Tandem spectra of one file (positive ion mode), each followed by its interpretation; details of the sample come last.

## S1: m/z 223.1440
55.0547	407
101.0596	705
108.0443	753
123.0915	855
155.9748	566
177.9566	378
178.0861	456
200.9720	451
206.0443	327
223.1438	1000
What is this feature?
The ion is C12H19N2O2+. A better scan would help confirm this. RT = 0.4 min.
Annotated peaks: 55.0547: C4H7+ | 101.0596: C5H9O2+ | 108.0443: C6H6NO+ | 123.0915: C7H11N2+ | 178.0861: C10H12NO2+ | 223.1438: precursor

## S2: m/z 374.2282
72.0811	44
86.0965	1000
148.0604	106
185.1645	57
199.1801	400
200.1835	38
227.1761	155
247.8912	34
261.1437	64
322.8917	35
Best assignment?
Tentatively Ile-Ile-Glu, CCC(C)C(N)C(=O)NC(C(=O)NC(CCC(=O)O)C(=O)O)C(C)CC or a related isomer (C17H31N3O6, [M+H]+). RT = 1.0 min.
Candidates for C17H31N3O6 [M+H]+, with the chance of each: Ile-Ile-Glu, CCC(C)C(N)C(=O)NC(C(=O)NC(CCC(=O)O)C(=O)O)C(C)CC (0.08) | Leu-Leu-Glu, CC(C)CC(N)C(=O)NC(CC(C)C)C(=O)NC(CCC(=O)O)C(=O)O (0.08) | Ile-Leu-Glu, CCC(C)C(N)C(=O)NC(CC(C)C)C(=O)NC(CCC(=O)O)C(=O)O (0.07) | Leu-Ile-Glu, CCC(C)C(NC(=O)C(N)CC(C)C)C(=O)NC(CCC(=O)O)C(=O)O (0.05) | something else (0.72)
Annotated peaks: 72.0811: C4H10N+ | 86.0965: C5H12N+ | 148.0604: C5H10NO4+ | 185.1645: C10H21N2O+ | 199.1801: C11H23N2O+ | 227.1761: C12H23N2O2+ | 261.1437: C11H21N2O5+

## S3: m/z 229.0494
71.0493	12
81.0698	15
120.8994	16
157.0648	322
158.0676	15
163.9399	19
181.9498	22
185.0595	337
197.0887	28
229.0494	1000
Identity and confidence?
[M+H]+ of C13H8O4; best candidate, uncertain: Urolithin, O=c1oc2cc(O)ccc2c2ccc(O)cc12. RT = 3.7 min.
Candidates for C13H8O4 [M+H]+, with the chance of each: Urolithin, O=c1oc2cc(O)ccc2c2ccc(O)cc12 (0.53) | benzo[f][2]benzofuran-4-yl hydrogen carbonate, O=C(O)Oc1c2ccccc2cc2cocc12 (0.03) | something else (0.44)
Annotated peaks: 157.0648: C11H9O+ | 185.0595: C12H9O2+ | 229.0494: precursor

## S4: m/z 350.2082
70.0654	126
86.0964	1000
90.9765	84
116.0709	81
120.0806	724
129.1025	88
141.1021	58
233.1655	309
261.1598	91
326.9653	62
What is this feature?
Tentatively Phe-Ile-Ala, CCC(C)C(NC(=O)C(N)Cc1ccccc1)C(=O)NC(C)C(=O)O or a related isomer (C18H27N3O4, [M+H]+). RT = 2.3 min.
Candidates for C18H27N3O4 [M+H]+, with the chance of each: Phe-Ile-Ala, CCC(C)C(NC(=O)C(N)Cc1ccccc1)C(=O)NC(C)C(=O)O (0.06) | Leu-Phe-Ala, CC(C)CC(N)C(=O)NC(Cc1ccccc1)C(=O)NC(C)C(=O)O (0.06) | Ile-Phe-Ala, CCC(C)C(N)C(=O)NC(Cc1ccccc1)C(=O)NC(C)C(=O)O (0.04) | Phe-Ala-Ile, CCC(C)C(NC(=O)C(C)NC(=O)C(N)Cc1ccccc1)C(=O)O (0.03) | something else (0.81)
Annotated peaks: 70.0654: C4H8N+ | 86.0964: C5H12N+ | 116.0709: C5H10NO2+ | 120.0806: C8H10N+ | 129.1025: C6H13N2O+ | 141.1021: C7H13N2O+ | 233.1655: C14H21N2O+ | 261.1598: C15H21N2O2+

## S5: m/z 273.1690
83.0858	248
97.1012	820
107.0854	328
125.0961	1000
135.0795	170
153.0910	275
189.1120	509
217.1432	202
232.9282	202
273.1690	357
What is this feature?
Ion C14H25O5+, likely [M+H]+ of C14H24O5; structure open. RT = 4.1 min.
Annotated peaks: 83.0858: C6H11+ | 97.1012: C7H13+ | 107.0854: C8H11+ | 125.0961: C8H13O+ | 135.0795: C9H11O+ | 153.0910: C9H13O2+ | 189.1120: C9H17O4+ | 217.1432: C11H21O4+ | 273.1690: precursor

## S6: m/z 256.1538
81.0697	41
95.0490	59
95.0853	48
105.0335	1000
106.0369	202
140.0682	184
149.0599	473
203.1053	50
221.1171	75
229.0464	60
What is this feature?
Best ion formula, uncertain: C13H22NO4+. RT = 3.4 min.
Candidates for C13H18O4 [M+NH4]+, with the chance of each: 2-(2-ethoxyethoxy)ethyl benzoate, CCOCCOCCOC(=O)c1ccccc1 (0.20) | something else (0.80)
Annotated peaks: 81.0697: C6H9+ | 95.0490: C6H7O+ | 95.0853: C7H11+ | 105.0335: C7H5O+ | 221.1171: C13H17O3+

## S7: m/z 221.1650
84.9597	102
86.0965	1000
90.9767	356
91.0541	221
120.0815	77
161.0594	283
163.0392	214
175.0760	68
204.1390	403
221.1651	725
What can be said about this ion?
Ion C13H21N2O+, likely [M+H]+ of C13H20N2O; structure open. This spectrum alone may not be enough to confirm it. RT = 1.5 min.
Candidates for C13H20N2O [M+H]+, with the chance of each: N-(5-aminopentyl)-2-phenylacetamide, NCCCCCNC(=O)Cc1ccccc1 (in silico) (0.16) | something else (0.84)
Annotated peaks: 86.0965: C5H12N+ | 91.0541: C7H7+ | 120.0815: C8H10N+ | 204.1390: C13H18NO+ | 221.1651: precursor

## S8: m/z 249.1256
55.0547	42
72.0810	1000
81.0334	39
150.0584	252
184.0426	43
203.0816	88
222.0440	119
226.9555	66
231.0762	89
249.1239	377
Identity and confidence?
[M+H]+ of C10H20N2O3S; probably CSCCC(NC(=O)C(N)C(C)C)C(=O)O or a near isomer. RT = 0.5 min.
Candidates for C10H20N2O3S [M+H]+, with the chance of each: CSCCC(NC(=O)C(N)C(C)C)C(=O)O (0.71) | something else (0.29)
Annotated peaks: 55.0547: C4H7+ | 72.0810: C4H10N+ | 150.0584: C5H12NO2S+ | 249.1239: precursor

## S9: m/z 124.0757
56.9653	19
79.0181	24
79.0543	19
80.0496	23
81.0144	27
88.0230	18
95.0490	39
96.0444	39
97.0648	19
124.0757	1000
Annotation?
Ion C7H10NO+, likely [M+H]+ of C7H9NO; structure open. RT = 0.4 min.
Candidates for C7H9NO [M+H]+, with the chance of each: 1-Ethyl-1H-pyrrole-2-carbaldehyde, CCn1cccc1C=O (0.15) | 5,6,7,8-tetrahydropyrrolizin-1-one, O=C1C=CN2CCCC12 (0.04) | something else (0.81)
Annotated peaks: 79.0181: C5H3O+ | 79.0543: C6H7+ | 80.0496: C5H6N+ | 95.0490: C6H7O+ | 96.0444: C5H6NO+ | 97.0648: C6H9O+ | 124.0757: precursor

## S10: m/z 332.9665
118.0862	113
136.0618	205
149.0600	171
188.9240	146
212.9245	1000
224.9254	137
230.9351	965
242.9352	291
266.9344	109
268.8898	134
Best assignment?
Likely inorganic or metal-containing ion. RT = 0.3 min

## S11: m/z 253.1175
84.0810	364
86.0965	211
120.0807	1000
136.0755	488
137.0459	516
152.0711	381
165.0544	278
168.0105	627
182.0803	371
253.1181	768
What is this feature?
Small ions: 152.0711 C8H10NO2+, 120.0807 C8H10N+, 86.0965 C5H12N+, 84.0810 C5H10N+. Often a marker: 120.0807 (phenylalanine immonium), 86.0965 (leucine or isoleucine immonium), 84.0810 (lysine or pipecolate immonium); isomers are possible. Formula: undetermined. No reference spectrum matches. RT = 0.5 min

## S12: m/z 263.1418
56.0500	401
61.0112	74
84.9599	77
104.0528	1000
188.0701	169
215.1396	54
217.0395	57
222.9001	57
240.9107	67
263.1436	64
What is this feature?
Ion C11H23N2O3S+, likely [M+H]+ of C11H22N2O3S; structure open. RT = 1.6 min.
Candidates for C11H22N2O3S [M+H]+, with the chance of each: methionylisoleucine, CCC(C)C(NC(=O)C(N)CCSC)C(=O)O (0.30) | Met-Leu, CSCCC(N)C(=O)NC(CC(C)C)C(=O)O (0.17) | something else (0.53)
Annotated peaks: 56.0500: C3H6N+ | 61.0112: C2H5S+ | 104.0528: C4H10NS+ | 215.1396: C10H19N2O3+ | 263.1436: precursor

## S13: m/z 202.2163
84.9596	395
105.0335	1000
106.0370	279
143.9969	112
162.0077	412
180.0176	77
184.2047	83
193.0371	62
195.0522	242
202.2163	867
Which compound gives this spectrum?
Best ion formula, uncertain: C12H28NO+. RT = 4.3 min

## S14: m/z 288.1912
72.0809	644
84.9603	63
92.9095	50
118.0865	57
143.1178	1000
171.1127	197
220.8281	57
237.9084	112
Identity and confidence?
Tentatively Ala-Val-Val, CC(N)C(=O)NC(C(=O)NC(C(=O)O)C(C)C)C(C)C or a related isomer (C13H25N3O4, [M+H]+). RT = 0.8 min.
Candidates for C13H25N3O4 [M+H]+, with the chance of each: Ala-Val-Val, CC(N)C(=O)NC(C(=O)NC(C(=O)O)C(C)C)C(C)C (0.70) | something else (0.30)
Annotated peaks: 72.0809: C4H10N+ | 118.0865: C5H12NO2+ | 143.1178: C7H15N2O+ | 171.1127: C8H15N2O2+

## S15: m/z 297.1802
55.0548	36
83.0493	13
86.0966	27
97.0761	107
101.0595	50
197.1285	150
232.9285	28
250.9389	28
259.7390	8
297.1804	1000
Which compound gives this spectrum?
Best ion formula, uncertain: C15H25N2O4+. RT = 2.0 min.
Annotated peaks: 55.0548: C4H7+ | 83.0493: C5H7O+ | 86.0966: C5H12N+ | 97.0761: C5H9N2+ | 101.0595: C5H9O2+ | 197.1285: C10H17N2O2+ | 297.1804: precursor

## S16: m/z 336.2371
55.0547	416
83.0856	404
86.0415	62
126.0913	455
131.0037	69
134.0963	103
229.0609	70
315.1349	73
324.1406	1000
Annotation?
Small ions: 134.0963 C9H12N+, 126.0913 C7H12NO+, 83.0856 C6H11+, 55.0547 C4H7+. Formula: undetermined. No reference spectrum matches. RT = 4.3 min

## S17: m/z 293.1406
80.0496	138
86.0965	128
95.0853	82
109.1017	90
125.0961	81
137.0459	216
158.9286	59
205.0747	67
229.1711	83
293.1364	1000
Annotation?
Small ions: 137.0459 C5H5N4O+, 125.0961 C8H13O+, 109.1017 C8H13+, 95.0853 C7H11+, 86.0965 C5H12N+, 80.0496 C5H6N+. Often a marker: 86.0965 (leucine or isoleucine immonium); isomers are possible. Tentative formulas, best first: C17H17N4O+, score 0.19. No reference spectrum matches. RT = 3.0 min

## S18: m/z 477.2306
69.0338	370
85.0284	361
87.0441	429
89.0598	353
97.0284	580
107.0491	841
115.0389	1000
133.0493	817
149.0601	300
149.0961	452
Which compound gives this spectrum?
Ion C20H38NaO11+, likely [M+Na]+ of C20H38O11; structure open. This ion alone may not settle the call. RT = 2.6 min.
Annotated peaks: 69.0338: C4H5O+ | 85.0284: C4H5O2+ | 87.0441: C4H7O2+ | 89.0598: C4H9O2+ | 97.0284: C5H5O2+ | 107.0491: C7H7O+ | 115.0389: C5H7O3+ | 133.0493: C5H9O4+ | 149.0601: C9H9O2+ | 149.0961: C10H13O+

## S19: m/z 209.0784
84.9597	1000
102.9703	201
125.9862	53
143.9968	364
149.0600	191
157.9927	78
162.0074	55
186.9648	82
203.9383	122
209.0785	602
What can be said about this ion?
The ion is C9H14NaO4+. This ion alone may not settle the call. Much of the strong signal is not assigned to this ion. RT = 2.0 min

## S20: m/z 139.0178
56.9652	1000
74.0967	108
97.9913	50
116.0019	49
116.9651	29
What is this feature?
Likely inorganic or metal-containing ion. RT = 4.1 min

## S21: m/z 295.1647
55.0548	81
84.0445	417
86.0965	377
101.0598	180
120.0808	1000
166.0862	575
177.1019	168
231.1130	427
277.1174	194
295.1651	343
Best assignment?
Best ion formula, uncertain: C15H23N2O4+. This spectrum alone may not be enough to confirm it. RT = 0.9 min.
Annotated peaks: 55.0548: C4H7+ | 84.0445: C4H6NO+ | 86.0965: C5H12N+ | 101.0598: C5H9O2+ | 120.0808: C8H10N+ | 166.0862: C9H12NO2+ | 177.1019: C10H13N2O+ | 231.1130: C13H15N2O2+ | 295.1651: precursor

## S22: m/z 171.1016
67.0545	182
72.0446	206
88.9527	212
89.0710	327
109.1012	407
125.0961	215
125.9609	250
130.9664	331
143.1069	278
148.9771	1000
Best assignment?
Ion C9H15O3+, likely [M+H]+ of C9H14O3; structure open. Much of the strong signal is not assigned to this ion. RT = 2.6 min

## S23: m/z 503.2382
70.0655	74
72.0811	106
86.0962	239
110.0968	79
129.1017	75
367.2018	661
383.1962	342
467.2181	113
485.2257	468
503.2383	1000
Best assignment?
Ion C26H35N2O8+, likely [M+H]+ of C26H34N2O8; structure open. RT = 2.5 min.
Annotated peaks: 70.0655: C4H8N+ | 72.0811: C4H10N+ | 86.0962: C5H12N+ | 110.0968: C7H12N+ | 129.1017: C6H13N2O+ | 367.2018: C22H27N2O3+ | 383.1962: C22H27N2O4+ | 467.2181: C26H31N2O6+ | 503.2383: precursor

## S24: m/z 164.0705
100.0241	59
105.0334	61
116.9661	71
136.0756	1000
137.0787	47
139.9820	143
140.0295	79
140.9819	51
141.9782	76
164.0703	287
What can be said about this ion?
The ion is C9H10NO2+. A better scan would help confirm this. RT = 3.1 min.
Annotated peaks: 105.0334: C7H5O+ | 136.0756: C8H10NO+ | 164.0703: precursor

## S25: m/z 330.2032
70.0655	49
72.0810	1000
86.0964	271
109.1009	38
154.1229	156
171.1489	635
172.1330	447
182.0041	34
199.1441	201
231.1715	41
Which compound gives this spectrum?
Best ion formula, uncertain: C15H28N3O5+. A better scan would help confirm this. RT = 2.4 min.
Annotated peaks: 70.0655: C4H8N+ | 72.0810: C4H10N+ | 86.0964: C5H12N+ | 154.1229: C9H16NO+ | 171.1489: C9H19N2O+ | 172.1330: C9H18NO2+ | 199.1441: C10H19N2O2+

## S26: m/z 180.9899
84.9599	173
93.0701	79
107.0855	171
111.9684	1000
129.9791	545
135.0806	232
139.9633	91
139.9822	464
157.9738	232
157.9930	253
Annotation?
Formula: undetermined. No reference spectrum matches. RT = 1.5 min

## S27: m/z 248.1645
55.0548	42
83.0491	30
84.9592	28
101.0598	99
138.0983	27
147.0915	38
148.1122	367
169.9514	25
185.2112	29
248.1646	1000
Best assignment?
Best ion formula, uncertain: C15H22NO2+. This ion alone may not settle the call. RT = 2.4 min.
Annotated peaks: 55.0548: C4H7+ | 83.0491: C5H7O+ | 101.0598: C5H9O2+ | 148.1122: C10H14N+ | 248.1646: precursor

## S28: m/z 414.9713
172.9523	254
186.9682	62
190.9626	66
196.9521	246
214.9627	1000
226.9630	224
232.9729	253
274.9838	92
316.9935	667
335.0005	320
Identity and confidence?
Likely inorganic or metal-containing ion. RT = 0.3 min

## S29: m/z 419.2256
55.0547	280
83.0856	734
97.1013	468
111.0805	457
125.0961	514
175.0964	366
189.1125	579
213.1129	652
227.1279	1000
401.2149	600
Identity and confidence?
Best ion formula, uncertain: C20H35O9+. RT = 4.4 min.
Annotated peaks: 55.0547: C4H7+ | 83.0856: C6H11+ | 97.1013: C7H13+ | 111.0805: C7H11O+ | 125.0961: C8H13O+ | 175.0964: C8H15O4+ | 189.1125: C9H17O4+ | 213.1129: C11H17O4+ | 227.1279: C12H19O4+

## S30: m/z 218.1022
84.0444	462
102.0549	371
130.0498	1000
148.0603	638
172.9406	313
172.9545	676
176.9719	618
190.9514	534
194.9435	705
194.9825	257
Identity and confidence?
Ion C9H16NO5+, likely [M+H]+ of C9H15NO5; structure open. RT = 0.7 min

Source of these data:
Sample origin: Homo sapiens
Acquired on: Q Exactive
Study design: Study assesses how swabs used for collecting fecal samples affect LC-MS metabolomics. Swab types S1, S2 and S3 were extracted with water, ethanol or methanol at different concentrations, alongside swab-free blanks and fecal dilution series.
Sample metadata: dose: 10 mg feces; dilution factor: DF10; method: C18 RP-UHPLC Q Exactive positive; material: feces
Dataset: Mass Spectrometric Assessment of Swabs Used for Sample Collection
